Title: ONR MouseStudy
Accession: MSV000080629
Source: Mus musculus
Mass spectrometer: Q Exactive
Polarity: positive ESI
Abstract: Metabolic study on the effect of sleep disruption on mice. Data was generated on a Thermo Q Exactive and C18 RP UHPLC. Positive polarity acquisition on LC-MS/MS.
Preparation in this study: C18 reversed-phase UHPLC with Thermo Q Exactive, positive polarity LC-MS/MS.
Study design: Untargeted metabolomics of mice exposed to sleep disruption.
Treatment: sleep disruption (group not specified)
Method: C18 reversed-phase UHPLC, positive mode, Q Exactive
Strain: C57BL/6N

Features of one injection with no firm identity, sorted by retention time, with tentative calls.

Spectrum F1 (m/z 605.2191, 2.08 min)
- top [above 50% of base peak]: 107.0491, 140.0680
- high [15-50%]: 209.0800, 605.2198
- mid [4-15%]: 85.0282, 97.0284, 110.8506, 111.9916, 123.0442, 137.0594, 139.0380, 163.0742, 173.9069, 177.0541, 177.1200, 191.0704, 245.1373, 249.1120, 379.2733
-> Tentative composition C28H38NaO13+. A better scan would help confirm this. (p = 0.72).
Assigned peaks: 85.0282 C4H5O2+; 97.0284 C5H5O2+; 107.0491 C7H7O+; 123.0442 C7H7O2+; 139.0380 C7H7O3+; 177.0541 C10H9O3+; 191.0704 C11H11O3+; 209.0800 C11H13O4+; 249.1120 C14H17O4+; 605.2198 precursor
Candidates for C28H38O13 [M+Na]+, with the chance of each: 5,5'-Dimethoxylariciresinol 4-O-glucoside, COc1cc(CC2COC(c3cc(OC)c(OC4OC(CO)C(O)C(O)C4O)c(OC)c3)C2CO)cc(OC)c1O: 0.12; Tortoside B (Manglieside E), COc1cc(C2OCC(Cc3cc(OC)c(OC4OC(CO)C(O)C(O)C4O)c(OC)c3)C2CO)cc(OC)c1O: 0.11; COc1cc(C2CC(CO)C(Cc3cc(OC)c(OC4OC(CO)C(O)C(O)C4O)c(OC)c3)O2)cc(OC)c1O: 0.07; COc1cc(C2c3cc(OC)c(OC)c(O)c3CC(CO)C2CO)cc(OC)c1OC1OC(CO)C(O)C(O)C1O: 0.03; not listed: 0.67

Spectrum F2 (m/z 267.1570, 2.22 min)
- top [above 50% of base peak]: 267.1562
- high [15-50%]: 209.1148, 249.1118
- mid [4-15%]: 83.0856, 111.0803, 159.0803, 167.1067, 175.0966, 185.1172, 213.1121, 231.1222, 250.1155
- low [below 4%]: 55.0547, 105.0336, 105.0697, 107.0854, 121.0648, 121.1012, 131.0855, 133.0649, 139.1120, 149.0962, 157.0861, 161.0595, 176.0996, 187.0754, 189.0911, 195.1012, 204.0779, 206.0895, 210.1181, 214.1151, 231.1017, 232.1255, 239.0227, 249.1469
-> Tentative composition C13H24NaO4+. (p = 0.52).
Assigned peaks: 55.0547 C4H7+; 83.0856 C6H11+; 105.0336 C7H5O+; 105.0697 C8H9+; 107.0854 C8H11+; 111.0803 C7H11O+; 121.0648 C8H9O+; 121.1012 C9H13+; 131.0855 C10H11+; 133.0649 C9H9O+; 139.1120 C9H15O+; 149.0962 C10H13O+; 157.0861 C8H13O3+; 167.1067 C10H15O2+; 175.0966 C8H15O4+; 185.1172 C10H17O3+; 209.1148 C10H18NaO3+; 249.1469 C13H22NaO3+; 267.1562 precursor

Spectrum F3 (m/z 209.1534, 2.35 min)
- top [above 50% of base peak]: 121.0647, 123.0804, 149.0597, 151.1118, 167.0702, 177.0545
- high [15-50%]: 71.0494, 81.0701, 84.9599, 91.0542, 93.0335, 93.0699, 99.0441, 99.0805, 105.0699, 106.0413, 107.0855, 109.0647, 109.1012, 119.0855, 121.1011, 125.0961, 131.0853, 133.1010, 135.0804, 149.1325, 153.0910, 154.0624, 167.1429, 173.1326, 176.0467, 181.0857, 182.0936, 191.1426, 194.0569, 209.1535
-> Ion C13H21O2+, likely [M+H]+ of C13H20O2; structure open. (p = 0.79).
Assigned peaks: 71.0494 C4H7O+; 81.0701 C6H9+; 91.0542 C7H7+; 93.0335 C6H5O+; 93.0699 C7H9+; 99.0441 C5H7O2+; 99.0805 C6H11O+; 105.0699 C8H9+; 106.0413 C7H6O+•; 107.0855 C8H11+; 109.0647 C7H9O+; 109.1012 C8H13+; 119.0855 C9H11+; 121.0647 C8H9O+; 121.1011 C9H13+; 123.0804 C8H11O+; 125.0961 C8H13O+; 131.0853 C10H11+; 133.1010 C10H13+; 135.0804 C9H11O+; 149.1325 C11H17+; 151.1118 C10H15O+; 153.0910 C9H13O2+; 167.1429 C11H19O+; 173.1326 C13H17+; 191.1426 C13H19O+; 209.1535 precursor

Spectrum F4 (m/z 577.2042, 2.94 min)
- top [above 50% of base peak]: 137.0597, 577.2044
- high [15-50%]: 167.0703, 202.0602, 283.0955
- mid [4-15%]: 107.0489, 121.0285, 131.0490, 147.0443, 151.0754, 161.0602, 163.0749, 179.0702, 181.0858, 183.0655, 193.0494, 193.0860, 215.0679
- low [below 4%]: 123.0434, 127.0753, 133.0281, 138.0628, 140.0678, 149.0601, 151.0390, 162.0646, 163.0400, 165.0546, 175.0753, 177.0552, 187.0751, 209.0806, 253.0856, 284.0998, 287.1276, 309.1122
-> Formula candidates: C30H34NaO10+ (score 0.22, explains 100%). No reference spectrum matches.

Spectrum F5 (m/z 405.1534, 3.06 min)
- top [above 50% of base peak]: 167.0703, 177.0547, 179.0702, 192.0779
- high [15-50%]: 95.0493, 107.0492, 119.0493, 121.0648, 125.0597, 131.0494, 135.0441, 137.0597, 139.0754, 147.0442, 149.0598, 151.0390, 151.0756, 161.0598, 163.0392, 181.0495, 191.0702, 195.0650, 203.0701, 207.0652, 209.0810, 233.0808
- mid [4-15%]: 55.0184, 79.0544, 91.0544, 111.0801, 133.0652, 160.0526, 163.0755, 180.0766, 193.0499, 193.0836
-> [M+H]+ of C21H24O8; a weak lead is Nitidanin, COc1cc(C2Oc3cc(C=CCO)cc(OC)c3OC2CO)cc(OC)c1O or something close to it. (p = 0.50).
Assigned peaks: 55.0184 C3H3O+; 79.0544 C6H7+; 91.0544 C7H7+; 95.0493 C6H7O+; 107.0492 C7H7O+; 111.0801 C7H11O+; 119.0493 C8H7O+; 121.0648 C8H9O+; 125.0597 C7H9O2+; 131.0494 C9H7O+; 133.0652 C9H9O+; 135.0441 C8H7O2+; 139.0754 C8H11O2+; 147.0442 C9H7O2+; 149.0598 C9H9O2+; 151.0390 C8H7O3+; 151.0756 C9H11O2+; 160.0526 C10H8O2+•; 161.0598 C10H9O2+; 163.0392 C9H7O3+; 163.0755 C10H11O2+; 167.0703 C9H11O3+; 177.0547 C10H9O3+; 179.0702 C10H11O3+; 181.0495 C9H9O4+; 191.0702 C11H11O3+; 192.0779 C11H12O3+•; 193.0499 C10H9O4+; 195.0650 C10H11O4+; 203.0701 C12H11O3+; 207.0652 C11H11O4+; 209.0810 C11H13O4+; 233.0808 C13H13O4+
Candidates for C21H24O8 [M+H]+, with the chance of each: Nitidanin, COc1cc(C2Oc3cc(C=CCO)cc(OC)c3OC2CO)cc(OC)c1O: 0.40; COc1cc(C=CC=O)ccc1OC(CO)C(O)c1cc(OC)c(O)c(OC)c1: 0.04; C=CC(O)c1cc(OC)c2c(c1)OC(c1cc(OC)c(O)c(OC)c1)C(CO)O2: 0.04; not listed: 0.52

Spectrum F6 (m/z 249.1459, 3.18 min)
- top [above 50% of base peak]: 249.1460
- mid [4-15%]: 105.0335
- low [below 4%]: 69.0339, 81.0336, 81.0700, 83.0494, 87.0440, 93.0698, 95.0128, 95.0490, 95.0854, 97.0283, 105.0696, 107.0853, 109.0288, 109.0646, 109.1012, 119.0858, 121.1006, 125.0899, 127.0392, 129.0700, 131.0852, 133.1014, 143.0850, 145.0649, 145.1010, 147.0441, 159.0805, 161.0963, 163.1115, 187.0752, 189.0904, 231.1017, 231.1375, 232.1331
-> Small ions: 127.0392 C6H7O3+, 109.1012 C8H13+, 107.0853 C8H11+, 95.0854 C7H11+, 93.0698 C7H9+, 87.0440 C4H7O2+, 83.0494 C5H7O+, 81.0700 C6H9+, 69.0339 C4H5O+. Formula: undetermined. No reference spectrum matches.

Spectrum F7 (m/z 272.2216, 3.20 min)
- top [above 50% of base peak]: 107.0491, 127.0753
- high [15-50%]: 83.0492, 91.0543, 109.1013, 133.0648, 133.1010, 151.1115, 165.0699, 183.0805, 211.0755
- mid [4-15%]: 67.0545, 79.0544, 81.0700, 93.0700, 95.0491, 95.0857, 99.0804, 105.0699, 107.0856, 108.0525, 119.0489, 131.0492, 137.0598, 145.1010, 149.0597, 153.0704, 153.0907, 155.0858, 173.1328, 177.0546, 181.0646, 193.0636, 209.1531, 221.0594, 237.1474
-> Ion C15H30NO3+, likely [M+NH4]+ of C15H26O3; structure open. (p = 0.84).
Assigned peaks: 67.0545 C5H7+; 79.0544 C6H7+; 81.0700 C6H9+; 83.0492 C5H7O+; 91.0543 C7H7+; 93.0700 C7H9+; 95.0491 C6H7O+; 95.0857 C7H11+; 99.0804 C6H11O+; 105.0699 C8H9+; 107.0491 C7H7O+; 107.0856 C8H11+; 109.1013 C8H13+; 119.0489 C8H7O+; 127.0753 C7H11O2+; 133.0648 C9H9O+; 133.1010 C10H13+; 145.1010 C11H13+; 173.1328 C13H17+; 209.1531 C13H21O2+

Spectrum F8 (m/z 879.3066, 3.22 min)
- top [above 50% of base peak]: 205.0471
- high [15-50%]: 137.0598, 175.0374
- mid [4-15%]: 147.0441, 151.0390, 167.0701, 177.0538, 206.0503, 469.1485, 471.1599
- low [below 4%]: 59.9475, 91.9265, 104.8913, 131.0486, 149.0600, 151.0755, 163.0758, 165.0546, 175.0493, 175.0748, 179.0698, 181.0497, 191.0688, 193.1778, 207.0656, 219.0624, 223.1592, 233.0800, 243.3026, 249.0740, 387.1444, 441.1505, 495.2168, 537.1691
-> Tentative composition C43H52NaO18+. (p = 0.66).
Assigned peaks: 147.0441 C9H7O2+; 151.0390 C8H7O3+; 167.0701 C9H11O3+; 175.0374 C8H8NaO3+; 177.0538 C10H9O3+; 205.0471 C9H10NaO4+

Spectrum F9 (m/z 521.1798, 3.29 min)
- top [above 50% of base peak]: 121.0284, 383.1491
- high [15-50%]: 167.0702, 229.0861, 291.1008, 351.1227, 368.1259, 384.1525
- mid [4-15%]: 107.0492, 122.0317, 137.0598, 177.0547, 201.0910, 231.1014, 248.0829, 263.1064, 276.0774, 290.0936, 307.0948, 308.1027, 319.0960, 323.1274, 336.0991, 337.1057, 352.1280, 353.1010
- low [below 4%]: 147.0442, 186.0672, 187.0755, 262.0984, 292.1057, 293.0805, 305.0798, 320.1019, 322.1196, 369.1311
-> Ion C29H29O9+, likely [M+H]+ of C29H28O9; structure open. (p = 0.71).
Assigned peaks: 107.0492 C7H7O+; 121.0284 C7H5O2+; 167.0702 C9H11O3+; 177.0547 C10H9O3+; 201.0910 C13H13O2+; 229.0861 C14H13O3+; 231.1014 C14H15O3+; 263.1064 C18H15O2+; 291.1008 C19H15O3+; 307.0948 C19H15O4+; 319.0960 C20H15O4+; 323.1274 C20H19O4+; 337.1057 C20H17O5+; 351.1227 C21H19O5+; 353.1010 C20H17O6+; 368.1259 C21H20O6+•; 383.1491 C22H23O6+

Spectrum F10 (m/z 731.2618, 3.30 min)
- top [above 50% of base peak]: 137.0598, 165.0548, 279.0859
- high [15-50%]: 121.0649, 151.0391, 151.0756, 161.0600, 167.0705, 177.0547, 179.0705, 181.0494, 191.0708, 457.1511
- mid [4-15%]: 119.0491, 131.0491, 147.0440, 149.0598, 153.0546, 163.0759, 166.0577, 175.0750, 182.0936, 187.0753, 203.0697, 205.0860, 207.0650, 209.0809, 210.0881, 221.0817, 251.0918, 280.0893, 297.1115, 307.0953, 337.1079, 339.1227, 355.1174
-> Formula candidates: C30H43N4O17+ (score 0.09, explains 100%). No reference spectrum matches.

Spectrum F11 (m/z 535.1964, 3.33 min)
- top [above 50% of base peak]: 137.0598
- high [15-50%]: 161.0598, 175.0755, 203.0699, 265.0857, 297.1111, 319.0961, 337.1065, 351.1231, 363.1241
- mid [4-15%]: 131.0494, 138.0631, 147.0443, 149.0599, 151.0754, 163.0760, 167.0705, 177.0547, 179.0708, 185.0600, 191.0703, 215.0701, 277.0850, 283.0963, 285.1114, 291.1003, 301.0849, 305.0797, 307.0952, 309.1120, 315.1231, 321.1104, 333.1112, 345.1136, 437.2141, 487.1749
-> Ion C30H31O9+, likely [M+H]+ of C30H30O9; structure open. (p = 0.83).
Assigned peaks: 131.0494 C9H7O+; 147.0443 C9H7O2+; 149.0599 C9H9O2+; 151.0754 C9H11O2+; 161.0598 C10H9O2+; 163.0760 C10H11O2+; 167.0705 C9H11O3+; 175.0755 C11H11O2+; 177.0547 C10H9O3+; 179.0708 C10H11O3+; 185.0600 C12H9O2+; 191.0703 C11H11O3+; 203.0699 C12H11O3+; 215.0701 C13H11O3+; 265.0857 C17H13O3+; 277.0850 C18H13O3+; 283.0963 C17H15O4+; 285.1114 C17H17O4+; 291.1003 C19H15O3+; 297.1111 C18H17O4+; 301.0849 C20H13O3+; 305.0797 C19H13O4+; 307.0952 C19H15O4+; 309.1120 C19H17O4+; 315.1231 C18H19O5+; 319.0961 C20H15O4+; 321.1104 C20H17O4+; 333.1112 C21H17O4+; 337.1065 C20H17O5+; 345.1136 C22H17O4+; 351.1231 C21H19O5+; 363.1241 C22H19O5+; 487.1749 C29H27O7+
Candidates for C30H30O9 [M+H]+, with the chance of each: COc1cc(C2Oc3c(OC)cc(C4Oc5c(OC)cc(C=CC=O)cc5C4CO)cc3C2CO)ccc1O: 0.43; not listed: 0.57

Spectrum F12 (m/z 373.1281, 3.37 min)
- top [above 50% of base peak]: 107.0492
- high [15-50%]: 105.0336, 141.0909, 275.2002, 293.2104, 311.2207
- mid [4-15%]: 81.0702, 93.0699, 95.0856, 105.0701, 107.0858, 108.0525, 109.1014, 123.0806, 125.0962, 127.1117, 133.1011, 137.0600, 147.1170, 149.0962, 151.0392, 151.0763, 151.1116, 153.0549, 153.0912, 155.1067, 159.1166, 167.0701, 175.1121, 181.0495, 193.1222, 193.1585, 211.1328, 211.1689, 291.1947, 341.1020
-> Ion C20H21O7+, likely [M+H]+ of C20H20O7; structure open. (p = 0.77).
Assigned peaks: 81.0702 C6H9+; 93.0699 C7H9+; 95.0856 C7H11+; 105.0336 C7H5O+; 105.0701 C8H9+; 107.0492 C7H7O+; 107.0858 C8H11+; 109.1014 C8H13+; 123.0806 C8H11O+; 125.0962 C8H13O+; 127.1117 C8H15O+; 133.1011 C10H13+; 141.0909 C8H13O2+; 147.1170 C11H15+; 149.0962 C10H13O+; 151.0392 C8H7O3+; 151.0763 C9H11O2+; 151.1116 C10H15O+; 153.0549 C8H9O3+; 153.0912 C9H13O2+; 155.1067 C9H15O2+; 159.1166 C12H15+; 167.0701 C9H11O3+; 175.1121 C12H15O+; 181.0495 C9H9O4+; 193.1222 C12H17O2+; 341.1020 C19H17O6+

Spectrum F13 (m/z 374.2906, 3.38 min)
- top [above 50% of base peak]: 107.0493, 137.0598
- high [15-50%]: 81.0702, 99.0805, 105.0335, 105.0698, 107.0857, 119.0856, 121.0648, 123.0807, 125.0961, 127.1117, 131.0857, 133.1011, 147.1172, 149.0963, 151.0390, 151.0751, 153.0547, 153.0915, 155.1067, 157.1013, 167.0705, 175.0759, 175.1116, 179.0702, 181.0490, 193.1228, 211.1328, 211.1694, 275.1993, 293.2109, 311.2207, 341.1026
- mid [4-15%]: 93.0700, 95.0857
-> Formula candidates: C20H40NO5+ (score 0.79, explains 95%). If C20H40NO5+: assigned ions: 311.2207 C18H31O4+, 293.2109 C18H29O3+, 275.1993 C18H27O2+, 211.1694 C13H23O2+, 193.1228 C12H17O2+, 179.0702 C10H11O3+, 175.1116 C12H15O+, 175.0759 C11H11O2+, 167.0705 C9H11O3+, 157.1013 C12H13+, 155.1067 C9H15O2+, 153.0915 C9H13O2+, 153.0547 C8H9O3+, 151.0751 C9H11O2+, 151.0390 C8H7O3+, 149.0963 C10H13O+, 147.1172 C11H15+, 133.1011 C10H13+, 131.0857 C10H11+, 127.1117 C8H15O+, 125.0961 C8H13O+, 123.0807 C8H11O+, 121.0648 C8H9O+, 119.0856 C9H11+, 107.0857 C8H11+, 107.0493 C7H7O+, 105.0698 C8H9+, 105.0335 C7H5O+, 99.0805 C6H11O+, 95.0857 C7H11+, 93.0700 C7H9+, 81.0702 C6H9+. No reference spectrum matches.

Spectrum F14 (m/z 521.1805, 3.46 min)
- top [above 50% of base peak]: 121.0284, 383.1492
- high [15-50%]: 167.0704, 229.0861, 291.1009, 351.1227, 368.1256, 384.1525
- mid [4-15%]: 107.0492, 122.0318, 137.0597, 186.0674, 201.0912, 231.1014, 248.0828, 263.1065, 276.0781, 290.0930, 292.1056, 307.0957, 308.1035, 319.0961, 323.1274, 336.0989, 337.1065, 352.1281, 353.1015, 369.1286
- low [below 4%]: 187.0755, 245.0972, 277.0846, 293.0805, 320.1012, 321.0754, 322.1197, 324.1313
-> Ion C29H29O9+, likely [M+H]+ of C29H28O9; structure open. (p = 0.71).
Assigned peaks: 107.0492 C7H7O+; 121.0284 C7H5O2+; 167.0704 C9H11O3+; 201.0912 C13H13O2+; 229.0861 C14H13O3+; 231.1014 C14H15O3+; 263.1065 C18H15O2+; 291.1009 C19H15O3+; 307.0957 C19H15O4+; 319.0961 C20H15O4+; 323.1274 C20H19O4+; 337.1065 C20H17O5+; 351.1227 C21H19O5+; 353.1015 C20H17O6+; 368.1256 C21H20O6+•; 383.1492 C22H23O6+

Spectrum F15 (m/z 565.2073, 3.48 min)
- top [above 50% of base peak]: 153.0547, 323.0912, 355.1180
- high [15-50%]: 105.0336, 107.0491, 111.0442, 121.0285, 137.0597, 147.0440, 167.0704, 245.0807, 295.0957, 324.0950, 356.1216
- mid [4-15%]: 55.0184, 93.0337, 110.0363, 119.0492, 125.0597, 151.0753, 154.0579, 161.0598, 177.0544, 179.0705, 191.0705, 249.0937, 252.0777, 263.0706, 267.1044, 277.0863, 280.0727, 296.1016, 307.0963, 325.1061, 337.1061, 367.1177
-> Ion C31H33O10+, likely [M+H]+ of C31H32O10; structure open. (p = 0.81).
Assigned peaks: 55.0184 C3H3O+; 93.0337 C6H5O+; 105.0336 C7H5O+; 107.0491 C7H7O+; 111.0442 C6H7O2+; 119.0492 C8H7O+; 121.0285 C7H5O2+; 125.0597 C7H9O2+; 147.0440 C9H7O2+; 151.0753 C9H11O2+; 153.0547 C8H9O3+; 161.0598 C10H9O2+; 167.0704 C9H11O3+; 177.0544 C10H9O3+; 179.0705 C10H11O3+; 191.0705 C11H11O3+; 245.0807 C14H13O4+; 263.0706 C17H11O3+; 277.0863 C18H13O3+; 295.0957 C18H15O4+; 307.0963 C19H15O4+; 323.0912 C19H15O5+; 325.1061 C19H17O5+; 337.1061 C20H17O5+; 355.1180 C20H19O6+; 367.1177 C21H19O6+

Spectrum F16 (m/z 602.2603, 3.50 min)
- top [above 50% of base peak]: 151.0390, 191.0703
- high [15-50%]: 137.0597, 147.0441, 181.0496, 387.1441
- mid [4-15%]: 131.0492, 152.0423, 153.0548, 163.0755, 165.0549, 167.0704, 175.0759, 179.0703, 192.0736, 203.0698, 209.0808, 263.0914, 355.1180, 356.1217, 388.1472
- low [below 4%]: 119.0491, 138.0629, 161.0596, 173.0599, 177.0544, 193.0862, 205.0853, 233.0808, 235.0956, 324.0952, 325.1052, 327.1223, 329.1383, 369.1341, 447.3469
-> [M+NH4]+ of C31H36O11; a weak lead is COc1ccc(C2OCC3C(c4cc(OC)c(OC(CO)C(O)c5ccc(O)c(OC)c5)c(OC)c4)OCC23)cc1O or something close to it. Likely class: Furanoid lignans. (p = 0.51).
Assigned peaks: 131.0492 C9H7O+; 147.0441 C9H7O2+; 151.0390 C8H7O3+; 153.0548 C8H9O3+; 163.0755 C10H11O2+; 165.0549 C9H9O3+; 167.0704 C9H11O3+; 175.0759 C11H11O2+; 179.0703 C10H11O3+; 181.0496 C9H9O4+; 191.0703 C11H11O3+; 203.0698 C12H11O3+; 209.0808 C11H13O4+; 263.0914 C14H15O5+; 355.1180 C20H19O6+; 387.1441 C21H23O7+
